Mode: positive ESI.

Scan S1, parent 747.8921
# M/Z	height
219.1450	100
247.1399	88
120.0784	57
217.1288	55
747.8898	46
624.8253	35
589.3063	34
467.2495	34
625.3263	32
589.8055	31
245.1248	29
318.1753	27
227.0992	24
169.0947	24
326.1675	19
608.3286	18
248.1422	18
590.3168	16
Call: No annotation. Eluted at 4.3 min.

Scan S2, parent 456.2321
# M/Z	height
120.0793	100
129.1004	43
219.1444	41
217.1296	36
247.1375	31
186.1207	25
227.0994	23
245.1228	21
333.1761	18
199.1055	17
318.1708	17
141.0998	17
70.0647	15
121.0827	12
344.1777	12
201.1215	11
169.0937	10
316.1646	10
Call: Fragments with one fitting formula: 70.0647 C4H8N+. Eluted at 4.5 min.

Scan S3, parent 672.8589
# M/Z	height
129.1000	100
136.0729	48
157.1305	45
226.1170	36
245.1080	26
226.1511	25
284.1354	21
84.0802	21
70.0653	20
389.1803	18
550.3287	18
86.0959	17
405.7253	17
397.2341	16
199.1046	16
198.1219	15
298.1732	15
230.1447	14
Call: Fragments with one fitting formula: 86.0959 C5H12N+, 84.0802 C5H10N+, 70.0653 C4H8N+. Eluted at 4.7 min.

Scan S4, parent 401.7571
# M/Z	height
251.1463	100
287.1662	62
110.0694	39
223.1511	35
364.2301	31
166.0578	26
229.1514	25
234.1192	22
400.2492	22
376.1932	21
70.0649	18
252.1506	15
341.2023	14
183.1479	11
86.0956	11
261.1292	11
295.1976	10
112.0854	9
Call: Fragments with one fitting formula: 86.0956 C5H12N+, 70.0649 C4H8N+. Eluted at 4.6 min.

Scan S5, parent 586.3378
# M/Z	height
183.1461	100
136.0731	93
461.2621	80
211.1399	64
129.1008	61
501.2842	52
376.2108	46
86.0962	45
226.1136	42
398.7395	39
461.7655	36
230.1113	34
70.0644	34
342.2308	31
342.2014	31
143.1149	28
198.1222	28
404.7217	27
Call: Fragments with one fitting formula: 86.0962 C5H12N+, 70.0644 C4H8N+. Eluted at 4.6 min.

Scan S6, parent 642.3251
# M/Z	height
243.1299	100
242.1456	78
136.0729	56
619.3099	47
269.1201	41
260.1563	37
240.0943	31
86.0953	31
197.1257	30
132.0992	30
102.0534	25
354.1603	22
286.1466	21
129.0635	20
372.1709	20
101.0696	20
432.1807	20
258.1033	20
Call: Fragments with one fitting formula: 86.0953 C5H12N+. Eluted at 4.2 min.

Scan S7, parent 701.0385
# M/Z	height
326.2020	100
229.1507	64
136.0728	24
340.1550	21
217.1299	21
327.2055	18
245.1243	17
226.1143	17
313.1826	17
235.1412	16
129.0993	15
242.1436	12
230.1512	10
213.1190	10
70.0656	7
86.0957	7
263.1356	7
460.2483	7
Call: Fragments with one fitting formula: 86.0957 C5H12N+, 70.0656 C4H8N+. Eluted at 4.6 min.

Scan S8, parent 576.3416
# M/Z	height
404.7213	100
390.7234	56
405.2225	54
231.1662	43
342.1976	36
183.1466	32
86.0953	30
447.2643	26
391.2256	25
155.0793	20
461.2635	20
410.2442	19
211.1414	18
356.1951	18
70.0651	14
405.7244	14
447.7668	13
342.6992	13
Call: Fragments with one fitting formula: 86.0953 C5H12N+, 70.0651 C4H8N+. Eluted at 4.5 min.

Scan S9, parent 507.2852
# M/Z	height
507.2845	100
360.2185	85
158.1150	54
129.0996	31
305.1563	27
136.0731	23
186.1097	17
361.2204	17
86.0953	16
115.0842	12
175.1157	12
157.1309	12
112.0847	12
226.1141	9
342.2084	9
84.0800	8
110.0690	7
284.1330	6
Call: Fragments with one fitting formula: 86.0953 C5H12N+, 84.0800 C5H10N+. Eluted at 4.2 min.

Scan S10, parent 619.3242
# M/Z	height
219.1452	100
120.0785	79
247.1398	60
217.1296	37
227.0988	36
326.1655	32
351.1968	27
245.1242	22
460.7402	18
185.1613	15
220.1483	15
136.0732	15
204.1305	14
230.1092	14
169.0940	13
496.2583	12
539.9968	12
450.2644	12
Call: Best ion formula, uncertain: C33H43N6O6+. Eluted at 4.5 min.
Peak assignments: 496.2583 C31H34N3O3+ | 326.1655 C22H20N3+ | 247.1398 C9H19N4O4+ | 245.1242 C9H17N4O4+ | 227.0988 C5H15N4O6+ | 219.1452 C8H19N4O3+ | 217.1296 C8H17N4O3+

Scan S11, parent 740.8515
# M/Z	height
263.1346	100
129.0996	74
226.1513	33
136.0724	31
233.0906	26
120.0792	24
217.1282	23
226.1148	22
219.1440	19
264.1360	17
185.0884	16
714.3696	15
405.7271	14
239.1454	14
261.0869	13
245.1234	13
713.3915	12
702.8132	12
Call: No confident match or formula. Eluted at 4.5 min.

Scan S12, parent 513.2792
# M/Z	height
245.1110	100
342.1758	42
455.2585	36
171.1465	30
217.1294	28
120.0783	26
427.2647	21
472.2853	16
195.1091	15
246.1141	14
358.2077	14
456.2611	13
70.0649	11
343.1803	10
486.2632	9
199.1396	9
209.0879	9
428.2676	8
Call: Fragments with one fitting formula: 70.0649 C4H8N+. Eluted at 4.3 min.

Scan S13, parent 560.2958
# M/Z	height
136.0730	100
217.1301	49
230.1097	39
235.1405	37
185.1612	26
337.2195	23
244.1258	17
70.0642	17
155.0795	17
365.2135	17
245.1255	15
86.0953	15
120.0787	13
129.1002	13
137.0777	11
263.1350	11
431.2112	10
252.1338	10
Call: Fragments with one fitting formula: 86.0953 C5H12N+, 70.0642 C4H8N+. Eluted at 4.4 min.

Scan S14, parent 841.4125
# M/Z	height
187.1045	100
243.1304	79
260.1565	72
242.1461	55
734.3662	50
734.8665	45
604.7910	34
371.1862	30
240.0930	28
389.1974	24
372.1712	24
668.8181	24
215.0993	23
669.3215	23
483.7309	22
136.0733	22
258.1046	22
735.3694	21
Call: No confident match or formula. Eluted at 4.5 min.

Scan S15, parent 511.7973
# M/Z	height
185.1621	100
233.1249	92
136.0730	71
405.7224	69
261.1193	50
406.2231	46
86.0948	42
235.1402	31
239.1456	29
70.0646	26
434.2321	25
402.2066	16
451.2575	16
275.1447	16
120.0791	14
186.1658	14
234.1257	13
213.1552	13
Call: Fragments with one fitting formula: 70.0646 C4H8N+. Eluted at 4.3 min.

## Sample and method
Source given for the study: food metagenome
Acquired on: maXis
Sample metadata: extract: ethanol-water; method: C18 reverse phase, positive ESI, maXis Impact HD; material: food
Title: GFOP - Food - Plate1-26;28
Keywords: Food, Global FoodOmics, GFOP, Beverage
